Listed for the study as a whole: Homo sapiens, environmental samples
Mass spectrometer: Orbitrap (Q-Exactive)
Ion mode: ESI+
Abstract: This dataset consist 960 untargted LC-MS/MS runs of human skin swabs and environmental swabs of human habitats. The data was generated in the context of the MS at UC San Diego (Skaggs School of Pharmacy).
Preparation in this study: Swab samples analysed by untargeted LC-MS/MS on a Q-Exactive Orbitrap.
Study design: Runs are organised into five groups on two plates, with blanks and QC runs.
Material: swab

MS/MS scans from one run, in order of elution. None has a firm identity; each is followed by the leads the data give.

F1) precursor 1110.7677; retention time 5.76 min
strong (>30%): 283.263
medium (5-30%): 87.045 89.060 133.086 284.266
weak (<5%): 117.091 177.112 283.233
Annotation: Small ions: 89.060 C4H9O2+, 87.045 C4H7O2+.

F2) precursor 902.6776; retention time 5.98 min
strong (>30%): 89.060 [C4H9O2+] 133.086
medium (5-30%): 81.070 [C6H9+] 83.086 [C6H11+] 85.102 [C6H13+] 87.045 [C4H7O2+] 95.086 [C7H11+] 97.102 [C7H13+] 111.117 [C8H15+] 117.091 [C6H13O2+] 177.112 [C8H17O4+]
weak (<5%): 90.063 109.101 [C8H13+] 125.133 131.070 [C6H11O3+] 134.089 175.097 311.294 [C20H39O2+] 447.347
Annotation: Likely formula C46H92O15 ([M+NH4]+, ion C46H96NO15+). (p = 0.76).
Ranked candidates for C46H92O15 [M+NH4]+: 0.07 CCCCCCCCC=CCCCCCCCCOCCOCCOCCOCCOCCOCCOCCOCCOCCOCCOCCOCCOCCOCCO (in silico); 0.06 CCCCCCCCCCCCCCCCCCCC(=O)OCCOCCOCCOCCOCCOCCOCCOCCOCCOCCOCCOCCOCCO; 0.87 other

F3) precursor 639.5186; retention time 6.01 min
strong (>30%): 89.060 133.086
medium (5-30%): 81.070 [C6H9+] 83.086 [C6H11+] 85.102 [C6H13+] 87.045 [C4H7O2+] 90.064 95.086 [C7H11+] 97.102 [C7H13+] 109.101 [C8H13+] 111.117 [C8H15+] 117.091 [C6H13O2+] 134.089 177.112 371.227
weak (<5%): 125.133 178.116 221.138 283.263 621.493 622.496
Annotation: Ion formula probably C38H71O7+. (p = 0.59)

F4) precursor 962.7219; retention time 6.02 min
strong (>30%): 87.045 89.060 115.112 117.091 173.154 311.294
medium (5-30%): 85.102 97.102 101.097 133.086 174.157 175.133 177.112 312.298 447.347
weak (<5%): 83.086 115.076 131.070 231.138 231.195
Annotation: Small ions: 117.091 C6H13O2+, 115.112 C7H15O+, 101.097 C6H13O+, 97.102 C7H13+, 89.060 C4H9O2+, 87.045 C4H7O2+, 85.102 C6H13+.

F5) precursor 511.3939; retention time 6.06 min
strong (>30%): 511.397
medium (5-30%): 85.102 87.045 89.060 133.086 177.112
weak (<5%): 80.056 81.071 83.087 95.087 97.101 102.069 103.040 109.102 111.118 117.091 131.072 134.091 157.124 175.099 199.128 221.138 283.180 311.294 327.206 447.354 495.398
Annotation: Small ions: 117.091 C6H13O2+, 97.101 C7H13+, 89.060 C4H9O2+, 87.045 C4H7O2+, 85.102 C6H13+.

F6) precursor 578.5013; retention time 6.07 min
strong (>30%): 89.060 133.086
medium (5-30%): 81.070 [C6H9+] 83.086 [C6H11+] 85.102 [C6H13+] 87.045 [C4H7O2+] 90.064 95.086 [C7H11+] 97.102 [C7H13+] 111.117 [C8H15+] 117.091 [C6H13O2+] 131.071 [C6H11O3+] 177.112 221.138 283.175 [C12H27O7+] 311.294 [C20H39O2+] 533.440 578.499 [C32H68NO7+ precursor]
weak (<5%): 80.055 102.068 103.039 [C4H7O3+] 109.103 134.091 199.125 447.346 479.395 480.397 534.445
Annotation: Ion formula probably C32H68NO7+. This ion alone may not settle the call. (p = 0.68)

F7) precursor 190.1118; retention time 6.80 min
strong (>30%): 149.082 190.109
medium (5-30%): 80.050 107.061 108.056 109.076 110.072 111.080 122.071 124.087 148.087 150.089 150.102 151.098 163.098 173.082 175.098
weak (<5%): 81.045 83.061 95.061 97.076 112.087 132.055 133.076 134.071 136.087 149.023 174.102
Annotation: Unknown.
